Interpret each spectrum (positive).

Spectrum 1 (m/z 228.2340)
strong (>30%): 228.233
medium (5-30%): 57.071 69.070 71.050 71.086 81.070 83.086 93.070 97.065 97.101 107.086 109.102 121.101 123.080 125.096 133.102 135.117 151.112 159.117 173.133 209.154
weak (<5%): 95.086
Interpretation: Low-mass fragments fit 97.101 C7H13+, 83.086 C6H11+, 71.086 C5H11+, 71.050 C4H7O+, 69.070 C5H9+, 57.071 C4H9+. It comes off at 0.4 min.

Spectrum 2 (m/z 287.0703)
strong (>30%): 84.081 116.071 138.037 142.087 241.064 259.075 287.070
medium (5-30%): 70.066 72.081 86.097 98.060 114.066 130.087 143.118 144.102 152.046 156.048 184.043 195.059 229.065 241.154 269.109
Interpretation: Ion C11H15N2O5S+, likely [M+H]+ of C11H14N2O5S; structure open. It comes off at 0.6 min.
Peaks:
- 70.066 = C4H8N+
- 72.081 = C4H10N+
- 84.081 = C5H10N+
- 86.097 = C5H12N+
- 98.060 = C5H8NO+
- 116.071 = C5H10NO2+
- 130.087 = C6H12NO2+
- 138.037 = C7H8NS+
- 142.087 = C7H12NO2+
- 156.048 = C7H10NOS+
- 184.043 = C8H10NO2S+
- 195.059 = C9H11N2OS+
- 229.065 = C9H13N2O3S+
- 241.064 = C10H13N2O3S+
- 259.075 = C10H15N2O4S+
- 287.070 = C11H15N2O5S+ precursor

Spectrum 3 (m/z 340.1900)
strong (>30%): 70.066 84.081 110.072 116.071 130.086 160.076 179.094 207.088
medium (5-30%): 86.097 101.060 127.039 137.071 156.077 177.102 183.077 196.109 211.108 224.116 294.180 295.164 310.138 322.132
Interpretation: Low-mass fragments fit 116.071 C5H10NO2+, 86.097 C5H12N+, 84.081 C5H10N+, 70.066 C4H8N+. Tentative formulas, best first: C13H30N3O5S+ (score 0.09, explains 77%). It comes off at 0.7 min.

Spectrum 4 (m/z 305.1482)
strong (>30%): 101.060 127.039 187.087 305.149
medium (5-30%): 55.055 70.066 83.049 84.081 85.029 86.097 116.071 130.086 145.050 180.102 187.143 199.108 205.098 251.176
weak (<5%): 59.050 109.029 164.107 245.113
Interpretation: Low-mass fragments fit 116.071 C5H10NO2+, 86.097 C5H12N+, 85.029 C4H5O2+, 84.081 C5H10N+, 70.066 C4H8N+, 59.050 C3H7O+, 55.055 C4H7+. Tentative formulas, best first: C16H21N2O4+ (score 0.15, explains 93%). It comes off at 0.7 min.

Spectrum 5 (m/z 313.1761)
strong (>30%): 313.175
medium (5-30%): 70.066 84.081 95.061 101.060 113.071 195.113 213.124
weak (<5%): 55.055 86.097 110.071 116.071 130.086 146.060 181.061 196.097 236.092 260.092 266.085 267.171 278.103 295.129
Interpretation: Mass differences fit CH2O2 to 267.171. Tentative formulas, best first: C15H25N2O5+ (score 0.90, explains 84%). If right, neutral C15H24N2O5, [M+H]+. If C15H25N2O5+: main product ions: 267.171 C14H23N2O3+, 236.092 C12H14NO4+, 213.124 C10H17N2O3+, 196.097 C10H14NO3+, 195.113 C10H15N2O2+, 181.061 C8H9N2O3+, 146.060 C9H8NO+, 130.086 C6H12NO2+, 116.071 C5H10NO2+, 113.071 C5H9N2O+, 101.060 C5H9O2+, 95.061 C5H7N2+, 86.097 C5H12N+, 84.081 C5H10N+, 70.066 C4H8N+, 55.055 C4H7+. It comes off at 0.7 min.

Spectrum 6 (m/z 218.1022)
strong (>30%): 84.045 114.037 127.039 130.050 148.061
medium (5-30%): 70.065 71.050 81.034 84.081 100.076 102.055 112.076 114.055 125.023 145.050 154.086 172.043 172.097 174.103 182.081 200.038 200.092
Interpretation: [M+H]+ of C9H15NO5; best candidate, uncertain: 2-(butanoylamino)pentanedioic acid, CCCC(=O)NC(CCC(=O)O)C(=O)O. Likely class: Carboxylic acids and derivatives. A better scan would help confirm this. It comes off at 0.7 min.
Ranked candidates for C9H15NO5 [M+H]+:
- 2-(butanoylamino)pentanedioic acid, CCCC(=O)NC(CCC(=O)O)C(=O)O 62%
- other 38%
Peaks:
- 70.065 = C4H8N+
- 71.050 = C4H7O+
- 81.034 = C5H5O+
- 84.045 = C4H6NO+
- 84.081 = C5H10N+
- 100.076 = C5H10NO+
- 102.055 = C4H8NO2+
- 112.076 = C6H10NO+
- 114.055 = C5H8NO2+
- 125.023 = C6H5O3+
- 127.039 = C6H7O3+
- 130.050 = C5H8NO3+
- 145.050 = C6H9O4+
- 148.061 = C5H10NO4+
- 154.086 = C8H12NO2+
- 172.097 = C8H14NO3+
- 182.081 = C9H12NO3+
- 200.092 = C9H14NO4+

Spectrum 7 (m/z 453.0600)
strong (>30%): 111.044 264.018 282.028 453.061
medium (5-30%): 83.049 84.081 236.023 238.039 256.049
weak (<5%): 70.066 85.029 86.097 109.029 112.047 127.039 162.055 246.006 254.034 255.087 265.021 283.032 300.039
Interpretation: Low-mass fragments fit 84.081 C5H10N+. Tentative formulas, best first: C18H17N2O10S+ (score 0.31, explains 97%). It comes off at 0.7 min.

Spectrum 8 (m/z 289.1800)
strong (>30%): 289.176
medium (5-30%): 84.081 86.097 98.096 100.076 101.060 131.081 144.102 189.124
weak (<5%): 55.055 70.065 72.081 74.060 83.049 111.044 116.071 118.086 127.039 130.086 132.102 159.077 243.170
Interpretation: Low-mass fragments fit 98.096 C6H12N+, 86.097 C5H12N+, 84.081 C5H10N+, 74.060 C3H8NO+, 72.081 C4H10N+, 70.065 C4H8N+, 55.055 C4H7+. It comes off at 0.8 min.

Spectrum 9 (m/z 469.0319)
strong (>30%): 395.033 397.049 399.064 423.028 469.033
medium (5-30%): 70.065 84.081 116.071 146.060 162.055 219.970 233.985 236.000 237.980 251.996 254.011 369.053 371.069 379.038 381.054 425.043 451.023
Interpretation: Mass differences fit CO2 to 425.043, CH2O2 to 423.028, C2H2O3 to 395.033. Low-mass fragments fit 116.071 C5H10NO2+, 84.081 C5H10N+, 70.065 C4H8N+. It comes off at 0.8 min.

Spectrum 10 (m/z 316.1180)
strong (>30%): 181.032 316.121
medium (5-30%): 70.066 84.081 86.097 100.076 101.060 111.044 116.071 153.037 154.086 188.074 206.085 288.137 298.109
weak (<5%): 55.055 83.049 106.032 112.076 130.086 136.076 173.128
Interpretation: Mass differences fit H2O to 298.109. Low-mass fragments fit 116.071 C5H10NO2+, 86.097 C5H12N+, 84.081 C5H10N+, 70.066 C4H8N+, 55.055 C4H7+. Tentative formulas, best first: C12H23NNaO5S+ (score 0.09, explains 93%). It comes off at 0.9 min.

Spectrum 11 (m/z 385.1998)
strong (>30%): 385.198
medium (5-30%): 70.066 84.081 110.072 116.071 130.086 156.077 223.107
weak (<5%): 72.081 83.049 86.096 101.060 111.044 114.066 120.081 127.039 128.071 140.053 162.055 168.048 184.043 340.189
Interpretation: Low-mass fragments fit 120.081 C8H10N+, 116.071 C5H10NO2+, 86.096 C5H12N+, 84.081 C5H10N+, 72.081 C4H10N+, 70.066 C4H8N+. It comes off at 0.9 min.

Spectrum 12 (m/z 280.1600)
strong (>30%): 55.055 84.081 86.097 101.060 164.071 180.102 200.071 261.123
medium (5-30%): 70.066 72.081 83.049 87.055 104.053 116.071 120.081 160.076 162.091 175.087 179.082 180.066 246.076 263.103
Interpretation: Low-mass fragments fit 87.055 C3H7N2O+, 72.081 C4H10N+, 70.066 C4H8N+, 55.055 C4H7+. It comes off at 0.9 min.

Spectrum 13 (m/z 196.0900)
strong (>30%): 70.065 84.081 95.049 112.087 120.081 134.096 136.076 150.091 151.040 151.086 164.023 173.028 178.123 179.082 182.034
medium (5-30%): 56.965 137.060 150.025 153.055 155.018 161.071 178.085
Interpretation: Low-mass fragments fit 134.096 C9H12N+, 120.081 C8H10N+, 84.081 C5H10N+, 70.065 C4H8N+. It comes off at 1.0 min.

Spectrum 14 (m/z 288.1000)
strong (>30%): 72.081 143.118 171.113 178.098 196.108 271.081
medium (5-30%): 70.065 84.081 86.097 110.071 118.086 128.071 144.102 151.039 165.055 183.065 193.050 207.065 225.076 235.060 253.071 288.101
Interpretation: Low-mass fragments fit 118.086 C5H12NO2+, 86.097 C5H12N+, 84.081 C5H10N+, 72.081 C4H10N+, 70.065 C4H8N+. It comes off at 1.0 min.

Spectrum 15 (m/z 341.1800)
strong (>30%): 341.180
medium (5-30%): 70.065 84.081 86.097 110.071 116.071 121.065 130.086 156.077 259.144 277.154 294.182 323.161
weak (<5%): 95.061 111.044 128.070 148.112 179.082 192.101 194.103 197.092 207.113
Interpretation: Low-mass fragments fit 148.112 C10H14N+, 116.071 C5H10NO2+, 95.061 C5H7N2+, 86.097 C5H12N+, 84.081 C5H10N+, 70.065 C4H8N+. It comes off at 1.0 min.

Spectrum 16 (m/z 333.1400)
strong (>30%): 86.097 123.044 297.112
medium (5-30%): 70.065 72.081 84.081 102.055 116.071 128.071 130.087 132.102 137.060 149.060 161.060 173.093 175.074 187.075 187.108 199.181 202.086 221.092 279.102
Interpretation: Low-mass fragments fit 116.071 C5H10NO2+, 102.055 C4H8NO2+, 86.097 C5H12N+, 84.081 C5H10N+, 72.081 C4H10N+, 70.065 C4H8N+. It comes off at 1.0 min.

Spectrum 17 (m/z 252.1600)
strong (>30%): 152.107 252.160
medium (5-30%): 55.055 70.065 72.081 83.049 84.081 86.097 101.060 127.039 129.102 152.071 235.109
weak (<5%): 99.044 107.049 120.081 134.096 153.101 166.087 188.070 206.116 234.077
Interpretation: Ion C14H22NO3+, likely [M+H]+ of C14H21NO3; structure open. It comes off at 1.0 min.
Peaks:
- 55.055 = C4H7+
- 70.065 = C4H8N+
- 72.081 = C4H10N+
- 83.049 = C5H7O+
- 84.081 = C5H10N+
- 86.097 = C5H12N+
- 99.044 = C5H7O2+
- 101.060 = C5H9O2+
- 107.049 = C7H7O+
- 120.081 = C8H10N+
- 127.039 = C6H7O3+
- 134.096 = C9H12N+
- 152.071 = C8H10NO2+
- 152.107 = C9H14NO+
- 166.087 = C9H12NO2+
- 252.160 = C14H22NO3+ precursor

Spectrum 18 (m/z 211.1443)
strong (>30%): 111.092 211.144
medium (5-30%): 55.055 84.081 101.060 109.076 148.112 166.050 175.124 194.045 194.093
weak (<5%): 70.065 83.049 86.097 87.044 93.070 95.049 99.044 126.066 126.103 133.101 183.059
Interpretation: Ion C11H19N2O2+, likely [M+H]+ of C11H18N2O2; structure open. It comes off at 1.1 min.
Peaks:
- 55.055 = C4H7+
- 70.065 = C4H8N+
- 83.049 = C5H7O+
- 84.081 = C5H10N+
- 86.097 = C5H12N+
- 87.044 = C4H7O2+
- 93.070 = C7H9+
- 95.049 = C6H7O+
- 99.044 = C5H7O2+
- 101.060 = C5H9O2+
- 109.076 = C6H9N2+
- 111.092 = C6H11N2+
- 148.112 = C10H14N+
- 175.124 = C11H15N2+
- 211.144 = C11H19N2O2+ precursor

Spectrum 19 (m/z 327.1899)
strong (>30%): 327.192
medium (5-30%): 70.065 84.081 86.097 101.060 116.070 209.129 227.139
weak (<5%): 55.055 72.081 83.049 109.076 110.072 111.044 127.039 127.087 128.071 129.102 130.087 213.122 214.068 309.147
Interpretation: Ion formula probably C16H27N2O5+. It comes off at 1.1 min.
Ranked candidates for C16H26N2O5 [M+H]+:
- CC(C)(C)OC(=O)N1CCCC(C(=O)N2CCCC2C(=O)O)C1 21%
- other 79%
Peaks:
- 55.055 = C4H7+
- 70.065 = C4H8N+
- 72.081 = C4H10N+
- 83.049 = C5H7O+
- 84.081 = C5H10N+
- 86.097 = C5H12N+
- 101.060 = C5H9O2+
- 109.076 = C6H9N2+
- 111.044 = C6H7O2+
- 116.070 = C5H10NO2+
- 127.039 = C6H7O3+
- 127.087 = C6H11N2O+
- 128.071 = C6H10NO2+
- 129.102 = C6H13N2O+
- 130.087 = C6H12NO2+
- 209.129 = C11H17N2O2+
- 213.122 = C10H17N2O3+
- 227.139 = C11H19N2O3+
- 327.192 = C16H27N2O5+ precursor

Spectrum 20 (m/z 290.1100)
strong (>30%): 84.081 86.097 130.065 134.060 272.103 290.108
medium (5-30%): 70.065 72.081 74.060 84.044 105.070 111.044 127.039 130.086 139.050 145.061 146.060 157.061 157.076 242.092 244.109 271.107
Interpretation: Low-mass fragments fit 157.061 C6H9N2O3+, 145.061 C5H9N2O3+, 139.050 C6H7N2O2+, 130.065 C9H8N+, 105.070 C8H9+, 86.097 C5H12N+, 84.081 C5H10N+, 84.044 C4H6NO+, 74.060 C3H8NO+, 72.081 C4H10N+, 70.065 C4H8N+. It comes off at 1.2 min.

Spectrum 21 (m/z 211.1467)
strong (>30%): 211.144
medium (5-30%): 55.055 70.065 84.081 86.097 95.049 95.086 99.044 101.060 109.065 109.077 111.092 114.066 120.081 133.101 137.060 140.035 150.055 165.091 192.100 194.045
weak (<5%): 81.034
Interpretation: Low-mass fragments fit 95.086 C7H11+, 55.055 C4H7+. It comes off at 1.3 min.

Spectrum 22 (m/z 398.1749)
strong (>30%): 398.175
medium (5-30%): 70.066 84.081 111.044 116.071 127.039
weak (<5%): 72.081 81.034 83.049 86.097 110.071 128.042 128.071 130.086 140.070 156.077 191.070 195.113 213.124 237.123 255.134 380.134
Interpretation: Low-mass fragments fit 116.071 C5H10NO2+, 86.097 C5H12N+, 84.081 C5H10N+, 72.081 C4H10N+, 70.066 C4H8N+. Tentative formulas, best first: C18H28N3O5S+ (score 0.15, explains 94%). It comes off at 1.3 min.

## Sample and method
Mass spectrometer: Q Exactive
Study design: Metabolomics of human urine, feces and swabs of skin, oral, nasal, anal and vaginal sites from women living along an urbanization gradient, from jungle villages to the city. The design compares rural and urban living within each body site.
Run type: blank
Method: C18 positive ESI, Q Exactive
Data set: Amerindians UrbanizationGradient
Keywords: feces, urine, skin, urban
Accession: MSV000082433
